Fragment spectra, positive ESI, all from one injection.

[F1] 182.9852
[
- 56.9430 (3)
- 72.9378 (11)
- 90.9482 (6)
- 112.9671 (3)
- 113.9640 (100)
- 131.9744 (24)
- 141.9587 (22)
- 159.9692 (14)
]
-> Reads as inorganic or metal-containing ion. Confidence 0.80. Observed at 4.1 min.

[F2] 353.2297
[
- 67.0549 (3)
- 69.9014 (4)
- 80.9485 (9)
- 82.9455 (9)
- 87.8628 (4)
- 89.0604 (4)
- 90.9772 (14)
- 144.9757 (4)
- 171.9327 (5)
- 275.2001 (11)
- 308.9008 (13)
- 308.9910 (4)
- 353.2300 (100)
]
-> Composition C18H34NaO5+; not identified further. This ion alone may not settle the call. Observed at 4.1 min.

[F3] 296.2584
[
- 57.0707 (100) "C4H9+"
- 67.0550 (43) "C5H7+"
- 69.0706 (28) "C5H9+"
- 79.0550 (17) "C6H7+"
- 81.0705 (58) "C6H9+"
- 82.9456 (17)
- 83.0862 (46) "C6H11+"
- 90.9773 (15)
- 93.0705 (37) "C7H9+"
- 95.0861 (73) "C7H11+"
- 107.0860 (35) "C8H11+"
- 109.1016 (60) "C8H13+"
- 119.0861 (17) "C9H11+"
- 121.1014 (62) "C9H13+"
- 123.1173 (18) "C9H15+"
- 127.1120 (46) "C8H15O+"
- 135.1169 (58) "C10H15+"
- 137.1328 (20) "C10H17+"
- 139.0758 (17) "C8H11O2+"
- 149.1324 (28) "C11H17+"
- 167.1434 (17) "C11H19O+"
- 169.1225 (17) "C10H17O2+"
- 233.2262 (41) "C17H29+ (CH5NO2 lost)"
- 243.2112 (16) "C18H27+ (2 H2O + NH3 lost)"
- 261.2213 (33) "C18H29O+ (H2O + NH3 lost)"
- 279.2321 (62) "C18H31O2+ (NH3 lost)"
- 280.2357 (17)
- 296.2586 (29) "C18H34NO2+ precursor"
]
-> A weak lead: FA 18:3, C18H30O2, [M+NH4]+. Confidence 0.63. Observed at 4.2 min.

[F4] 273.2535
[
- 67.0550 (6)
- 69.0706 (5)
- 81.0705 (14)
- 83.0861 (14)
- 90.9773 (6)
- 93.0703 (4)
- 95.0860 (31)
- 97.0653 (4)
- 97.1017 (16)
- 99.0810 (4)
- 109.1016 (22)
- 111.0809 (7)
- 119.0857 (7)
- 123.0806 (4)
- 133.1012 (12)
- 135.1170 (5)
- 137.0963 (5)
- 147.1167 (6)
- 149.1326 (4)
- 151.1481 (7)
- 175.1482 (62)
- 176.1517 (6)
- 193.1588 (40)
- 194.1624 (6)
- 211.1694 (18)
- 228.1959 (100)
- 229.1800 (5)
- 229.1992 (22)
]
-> Formula candidates: C15H33N2O2+ (score 0.29, explains 50%). Losses from the precursor: C2H7N to 228.1959. By mass alone: 151.1481 C11H19+, 97.1017 C7H13+, 83.0861 C6H11+. Observed at 4.2 min.

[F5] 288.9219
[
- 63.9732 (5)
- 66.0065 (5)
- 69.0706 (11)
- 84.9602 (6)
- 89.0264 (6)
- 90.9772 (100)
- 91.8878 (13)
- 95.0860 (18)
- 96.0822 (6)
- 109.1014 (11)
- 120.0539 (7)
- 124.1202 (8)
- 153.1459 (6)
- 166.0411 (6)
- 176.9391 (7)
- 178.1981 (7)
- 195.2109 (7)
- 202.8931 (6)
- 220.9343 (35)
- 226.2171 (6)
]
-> Reads as inorganic or metal-containing ion. This scan alone may not settle the call. Confidence 0.78. Observed at 4.2 min.

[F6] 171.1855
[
- 67.0550 (38) "C5H7+"
- 72.0451 (5)
- 72.0815 (12) "C4H10N+ (C6H13N lost)"
- 83.0861 (5) "C6H11+ (C4H12N2 lost)"
- 86.0970 (8) "C5H12N+ (C5H11N lost)"
- 88.9531 (7)
- 89.0716 (5)
- 95.0861 (6)
- 100.1125 (94) "C6H14N+ (C4H9N lost)"
- 101.1159 (7)
- 107.9507 (4)
- 109.1016 (71)
- 110.1050 (4)
- 113.1077 (30) "C6H13N2+ (C4H10 lost)"
- 119.0858 (5)
- 122.0194 (4)
- 128.1436 (7) "C8H18N+ (C2H5N lost)"
- 130.9666 (19)
- 131.9300 (5)
- 132.0037 (4)
- 137.0962 (5)
- 142.1465 (100)
- 143.1497 (10)
- 148.9771 (18)
- 149.9405 (8)
- 150.0142 (7)
- 155.1067 (14)
- 171.1857 (20) "C10H23N2+ precursor"
]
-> C10H23N2+; most likely C10H22N2 as [M+H]+. No structure assigned. Confidence 0.84. Observed at 4.2 min.

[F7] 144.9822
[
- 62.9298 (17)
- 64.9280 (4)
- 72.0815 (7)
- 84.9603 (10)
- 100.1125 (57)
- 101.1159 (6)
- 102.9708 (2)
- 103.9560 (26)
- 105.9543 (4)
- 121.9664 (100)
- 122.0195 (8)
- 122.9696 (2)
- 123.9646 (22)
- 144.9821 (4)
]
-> Reads as inorganic or metal-containing ion. Confidence 0.80. Observed at 4.2 min.

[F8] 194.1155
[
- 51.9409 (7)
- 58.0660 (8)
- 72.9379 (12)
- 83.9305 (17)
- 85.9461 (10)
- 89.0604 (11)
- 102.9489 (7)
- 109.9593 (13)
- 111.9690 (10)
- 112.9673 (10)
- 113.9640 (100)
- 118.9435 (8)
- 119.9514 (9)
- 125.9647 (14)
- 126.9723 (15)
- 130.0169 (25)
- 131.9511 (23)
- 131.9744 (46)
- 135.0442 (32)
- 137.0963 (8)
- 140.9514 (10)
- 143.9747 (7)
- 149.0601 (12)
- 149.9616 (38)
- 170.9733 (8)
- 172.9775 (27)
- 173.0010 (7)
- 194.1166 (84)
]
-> Reads as inorganic or metal-containing ion. This scan alone may not settle the call. Confidence 0.78. Observed at 4.2 min.

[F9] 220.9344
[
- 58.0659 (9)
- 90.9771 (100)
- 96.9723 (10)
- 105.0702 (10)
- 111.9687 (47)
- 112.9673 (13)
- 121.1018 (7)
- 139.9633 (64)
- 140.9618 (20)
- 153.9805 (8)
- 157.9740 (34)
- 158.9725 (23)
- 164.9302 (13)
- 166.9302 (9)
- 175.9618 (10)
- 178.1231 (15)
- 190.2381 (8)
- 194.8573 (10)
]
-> Reads as inorganic or metal-containing ion. Confidence 0.80. Observed at 4.2 min.

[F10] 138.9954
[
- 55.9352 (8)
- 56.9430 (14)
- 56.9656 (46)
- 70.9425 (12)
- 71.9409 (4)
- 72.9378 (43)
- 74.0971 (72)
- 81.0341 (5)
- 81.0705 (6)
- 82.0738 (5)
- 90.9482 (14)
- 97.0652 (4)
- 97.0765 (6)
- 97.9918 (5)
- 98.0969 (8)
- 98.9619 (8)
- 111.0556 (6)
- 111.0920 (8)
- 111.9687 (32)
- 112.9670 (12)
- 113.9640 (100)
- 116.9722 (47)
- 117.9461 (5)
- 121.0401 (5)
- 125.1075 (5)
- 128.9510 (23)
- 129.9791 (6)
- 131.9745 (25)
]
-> Reads as inorganic or metal-containing ion. Confidence 0.80. Observed at 4.2 min.

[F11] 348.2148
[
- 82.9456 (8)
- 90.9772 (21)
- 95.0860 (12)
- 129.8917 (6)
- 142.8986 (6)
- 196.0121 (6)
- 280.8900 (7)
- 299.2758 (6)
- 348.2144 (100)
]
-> Tentative composition C18H31NNaO4+. This scan alone may not settle the call. Observed at 4.2 min.

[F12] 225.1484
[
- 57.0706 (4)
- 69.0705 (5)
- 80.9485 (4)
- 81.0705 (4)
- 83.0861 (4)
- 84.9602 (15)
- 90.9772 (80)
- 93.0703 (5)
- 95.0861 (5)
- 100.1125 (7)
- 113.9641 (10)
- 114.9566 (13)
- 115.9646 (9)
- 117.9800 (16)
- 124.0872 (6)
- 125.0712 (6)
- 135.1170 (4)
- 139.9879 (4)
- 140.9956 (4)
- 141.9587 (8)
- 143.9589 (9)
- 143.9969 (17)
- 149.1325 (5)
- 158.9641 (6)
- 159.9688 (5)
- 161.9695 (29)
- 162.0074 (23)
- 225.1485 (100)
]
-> Tentative composition C13H21O3+. This scan alone may not settle the call. Much of the strong signal is not assigned to this ion. Observed at 4.2 min.

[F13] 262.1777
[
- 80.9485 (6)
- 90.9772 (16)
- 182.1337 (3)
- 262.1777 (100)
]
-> Composition C14H25NNaO2+; not identified further. This ion alone may not settle the call. Observed at 4.2 min.

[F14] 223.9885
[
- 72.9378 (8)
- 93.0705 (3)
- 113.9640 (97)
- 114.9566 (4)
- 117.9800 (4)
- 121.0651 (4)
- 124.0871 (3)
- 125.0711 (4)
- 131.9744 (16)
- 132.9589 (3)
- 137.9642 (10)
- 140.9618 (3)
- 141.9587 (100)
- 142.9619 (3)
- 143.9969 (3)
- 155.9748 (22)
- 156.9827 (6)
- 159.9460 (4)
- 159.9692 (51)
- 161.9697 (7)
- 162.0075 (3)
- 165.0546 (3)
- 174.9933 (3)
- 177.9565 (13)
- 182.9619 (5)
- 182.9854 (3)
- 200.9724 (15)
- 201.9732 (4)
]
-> Reads as inorganic or metal-containing ion. Confidence 0.80. Observed at 4.3 min.

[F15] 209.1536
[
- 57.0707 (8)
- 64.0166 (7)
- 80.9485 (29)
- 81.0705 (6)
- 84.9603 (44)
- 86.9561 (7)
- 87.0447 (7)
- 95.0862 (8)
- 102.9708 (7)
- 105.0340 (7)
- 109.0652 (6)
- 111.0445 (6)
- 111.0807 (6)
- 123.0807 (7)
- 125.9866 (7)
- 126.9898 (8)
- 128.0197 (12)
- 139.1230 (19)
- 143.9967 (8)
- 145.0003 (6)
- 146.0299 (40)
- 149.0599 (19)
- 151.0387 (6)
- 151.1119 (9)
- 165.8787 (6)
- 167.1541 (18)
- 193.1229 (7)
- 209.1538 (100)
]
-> Tentative composition C13H21O2+. This scan alone may not settle the call. Much of the strong signal is not assigned to this ion. Observed at 4.3 min.

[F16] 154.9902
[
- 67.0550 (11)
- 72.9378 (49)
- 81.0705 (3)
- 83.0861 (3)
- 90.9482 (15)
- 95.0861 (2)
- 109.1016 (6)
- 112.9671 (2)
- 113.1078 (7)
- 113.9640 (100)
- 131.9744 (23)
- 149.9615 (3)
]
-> Reads as inorganic or metal-containing ion. Confidence 0.80. Observed at 4.3 min.

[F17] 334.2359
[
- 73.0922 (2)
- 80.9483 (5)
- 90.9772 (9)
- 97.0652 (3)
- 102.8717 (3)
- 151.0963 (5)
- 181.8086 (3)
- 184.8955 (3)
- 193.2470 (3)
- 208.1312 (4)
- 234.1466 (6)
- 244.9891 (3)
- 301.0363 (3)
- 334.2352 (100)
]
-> Tentative composition C18H33NNaO3+. This scan alone may not settle the call. Observed at 4.4 min.

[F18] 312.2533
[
- 57.0708 (8) "C4H9+"
- 67.0550 (13) "C5H7+"
- 69.0707 (7) "C5H9+"
- 79.0550 (6) "C6H7+"
- 81.0343 (5) "C5H5O+"
- 81.0704 (12) "C6H9+"
- 85.1017 (25) "C6H13+"
- 93.0704 (9) "C7H9+"
- 95.0495 (9) "C6H7O+"
- 95.0860 (13) "C7H11+"
- 107.0860 (12) "C8H11+"
- 109.1016 (21) "C8H13+"
- 113.0964 (15) "C7H13O+"
- 121.1017 (6) "C9H13+"
- 133.1014 (11) "C10H13+"
- 147.1169 (13) "C11H15+"
- 149.0964 (7) "C10H13O+"
- 151.1122 (8) "C10H15O+"
- 165.1275 (42) "C11H17O+"
- 170.1173 (9) "C9H16NO2+"
- 179.1434 (6) "C12H19O+"
- 248.9003 (10)
- 266.9117 (5)
- 277.2161 (100) "C18H29O2+ (H2O + NH3 lost)"
- 278.2197 (26)
- 294.2424 (22)
- 295.2267 (48) "C18H31O3+ (NH3 lost)"
- 296.2305 (9)
]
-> C18H34NO3+; most likely C18H30O3 as [M+NH4]+. No structure assigned. Confidence 0.75. Observed at 4.4 min.
Chance of each structure for C18H30O3 [M+NH4]+: 8-(5-hexylfuran-2-yl)octanoic acid, CCCCCCc1ccc(CCCCCCCC(=O)O)o1 (0.21); other (0.79)

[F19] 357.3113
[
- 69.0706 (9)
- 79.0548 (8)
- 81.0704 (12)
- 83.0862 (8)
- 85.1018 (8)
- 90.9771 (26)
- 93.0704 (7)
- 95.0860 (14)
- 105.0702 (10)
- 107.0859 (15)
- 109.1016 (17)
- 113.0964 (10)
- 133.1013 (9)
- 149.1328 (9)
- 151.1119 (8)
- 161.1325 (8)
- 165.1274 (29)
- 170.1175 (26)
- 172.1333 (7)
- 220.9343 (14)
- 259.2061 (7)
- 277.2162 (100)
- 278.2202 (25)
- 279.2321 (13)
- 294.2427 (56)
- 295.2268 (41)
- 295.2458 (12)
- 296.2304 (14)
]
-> Tentative composition C20H41N2O3+. This ion alone may not settle the call. Much of the strong signal is not assigned to this ion. Observed at 4.4 min.

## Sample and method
Mass spectrometer: Q Exactive
Study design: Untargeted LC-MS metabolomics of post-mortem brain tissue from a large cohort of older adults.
Run type: blank
Data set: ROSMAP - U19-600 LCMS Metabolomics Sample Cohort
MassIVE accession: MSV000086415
